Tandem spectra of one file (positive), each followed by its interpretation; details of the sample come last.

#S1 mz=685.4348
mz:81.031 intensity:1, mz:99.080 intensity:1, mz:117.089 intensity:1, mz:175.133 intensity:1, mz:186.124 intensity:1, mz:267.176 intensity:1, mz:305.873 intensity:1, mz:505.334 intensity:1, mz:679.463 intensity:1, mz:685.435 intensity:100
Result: Tentative composition C42H63NaO4P+. This ion alone may not settle the call. tR 10.3 min.

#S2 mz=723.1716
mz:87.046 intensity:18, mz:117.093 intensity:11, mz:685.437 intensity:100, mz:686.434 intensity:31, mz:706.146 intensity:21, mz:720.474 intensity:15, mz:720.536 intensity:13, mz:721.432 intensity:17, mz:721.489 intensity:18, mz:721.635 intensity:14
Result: Precursor loses NH3 to 706.146. Formula: undetermined. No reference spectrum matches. tR 10.6 min.

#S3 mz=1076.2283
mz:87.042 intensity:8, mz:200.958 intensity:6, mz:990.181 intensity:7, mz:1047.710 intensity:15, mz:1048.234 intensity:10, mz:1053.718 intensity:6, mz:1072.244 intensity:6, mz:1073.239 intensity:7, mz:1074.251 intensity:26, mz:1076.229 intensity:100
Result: Precursor loses CO to 1048.234. Formula: undetermined. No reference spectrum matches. tR 10.7 min.

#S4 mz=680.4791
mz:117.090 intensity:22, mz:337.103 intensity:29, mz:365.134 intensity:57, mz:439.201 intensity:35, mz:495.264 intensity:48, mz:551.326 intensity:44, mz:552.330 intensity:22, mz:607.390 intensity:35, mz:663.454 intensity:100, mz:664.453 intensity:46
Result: Tentative composition C42H67NO4P+. This scan alone may not settle the call. tR 10.3 min.

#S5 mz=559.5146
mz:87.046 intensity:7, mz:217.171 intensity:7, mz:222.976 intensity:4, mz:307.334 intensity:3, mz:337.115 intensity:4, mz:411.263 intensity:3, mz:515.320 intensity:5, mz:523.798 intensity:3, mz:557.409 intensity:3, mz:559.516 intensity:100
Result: Ion formula C34H68N2NaO2+; adduct and structure open. This ion alone may not settle the call. tR 10.4 min.

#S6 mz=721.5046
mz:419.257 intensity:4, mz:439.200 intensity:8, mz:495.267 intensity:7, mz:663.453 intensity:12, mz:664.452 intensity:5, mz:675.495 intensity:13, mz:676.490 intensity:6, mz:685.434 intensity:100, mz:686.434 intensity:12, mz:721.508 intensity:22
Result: Tentative composition C44H70N2O4P+. This ion alone may not settle the call. Much of the strong signal is not assigned to this ion. tR 10.3 min.

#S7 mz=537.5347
mz:281.296 intensity:16 ann:C18H37N2+, mz:282.279 intensity:100 ann:C18H36NO+, mz:283.283 intensity:20, mz:284.286 intensity:2, mz:299.306 intensity:20 ann:C18H39N2O+, mz:300.313 intensity:5, mz:537.534 intensity:83 ann:C34H69N2O2+ precursor
Result: Tentatively N-[2-(hexadecanoylamino)ethyl]hexadecanamide, CCCCCCCCCCCCCCCC(=O)NCCNC(=O)CCCCCCCCCCCCCCC or a related isomer (C34H68N2O2, [M+H]+). Likely class: Fatty Acyls. Estimated probability 0.68. tR 10.5 min.
Possible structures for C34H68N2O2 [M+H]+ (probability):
  N-[2-(hexadecanoylamino)ethyl]hexadecanamide, CCCCCCCCCCCCCCCC(=O)NCCNC(=O)CCCCCCCCCCCCCCC: 0.68
  not listed: 0.32

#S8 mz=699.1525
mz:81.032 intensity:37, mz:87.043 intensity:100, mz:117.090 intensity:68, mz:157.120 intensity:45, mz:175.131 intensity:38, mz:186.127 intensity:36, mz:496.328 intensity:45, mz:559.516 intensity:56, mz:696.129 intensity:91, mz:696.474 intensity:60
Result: Low-mass fragments fit 87.043 C4H7O2+. Formula: undetermined. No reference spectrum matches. tR 10.5 min.

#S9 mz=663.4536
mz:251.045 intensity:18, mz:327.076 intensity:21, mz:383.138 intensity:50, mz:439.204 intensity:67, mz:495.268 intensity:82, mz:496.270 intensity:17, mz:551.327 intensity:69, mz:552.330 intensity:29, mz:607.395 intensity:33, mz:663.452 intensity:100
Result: Ion formula C42H64O4P+; adduct and structure open. This scan alone may not settle the call. tR 10.3 min.

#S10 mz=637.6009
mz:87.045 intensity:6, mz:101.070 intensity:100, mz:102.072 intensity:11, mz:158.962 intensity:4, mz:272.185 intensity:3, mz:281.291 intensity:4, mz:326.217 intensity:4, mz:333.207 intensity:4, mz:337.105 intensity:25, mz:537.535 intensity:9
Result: Reads as inorganic or metal-containing ion. This scan alone may not settle the call. Estimated probability 0.77. tR 10.5 min.

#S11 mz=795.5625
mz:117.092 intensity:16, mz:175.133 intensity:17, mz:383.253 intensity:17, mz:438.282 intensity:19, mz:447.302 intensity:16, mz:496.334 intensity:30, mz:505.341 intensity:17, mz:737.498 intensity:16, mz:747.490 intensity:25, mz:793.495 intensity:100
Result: Low-mass fragments fit 117.092 C6H13O2+. Formula: undetermined. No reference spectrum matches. tR 10.4 min.

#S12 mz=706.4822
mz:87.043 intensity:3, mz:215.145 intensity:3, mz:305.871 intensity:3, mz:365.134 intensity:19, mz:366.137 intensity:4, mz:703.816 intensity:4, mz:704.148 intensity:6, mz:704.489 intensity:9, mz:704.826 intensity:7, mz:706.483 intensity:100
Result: Low-mass fragments fit 87.043 C4H7O2+. Formula: undetermined. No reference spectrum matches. tR 10.5 min.

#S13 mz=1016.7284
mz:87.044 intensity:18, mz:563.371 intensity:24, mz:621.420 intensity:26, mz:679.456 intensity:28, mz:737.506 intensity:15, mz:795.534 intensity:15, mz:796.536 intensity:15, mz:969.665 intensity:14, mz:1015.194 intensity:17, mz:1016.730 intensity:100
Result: Low-mass fragments fit 87.044 C4H7O2+. Formula: undetermined. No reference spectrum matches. tR 10.4 min.

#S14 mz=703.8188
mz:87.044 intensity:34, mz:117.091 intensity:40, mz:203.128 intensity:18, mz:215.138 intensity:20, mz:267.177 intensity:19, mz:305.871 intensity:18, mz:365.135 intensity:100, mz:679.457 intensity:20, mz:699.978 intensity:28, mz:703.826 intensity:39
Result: Low-mass fragments fit 87.044 C4H7O2+. Formula: undetermined. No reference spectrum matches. tR 10.5 min.

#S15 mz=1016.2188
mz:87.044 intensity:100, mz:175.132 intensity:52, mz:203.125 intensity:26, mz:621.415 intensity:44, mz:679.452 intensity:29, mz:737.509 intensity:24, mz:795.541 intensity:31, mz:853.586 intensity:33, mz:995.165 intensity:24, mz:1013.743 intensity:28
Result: Low-mass fragments fit 87.044 C4H7O2+. Formula: undetermined. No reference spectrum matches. tR 10.2 min.

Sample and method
Organism: Homo sapiens
Instrument: maXis
Material: feces
Project: Danone fermentation study
Repository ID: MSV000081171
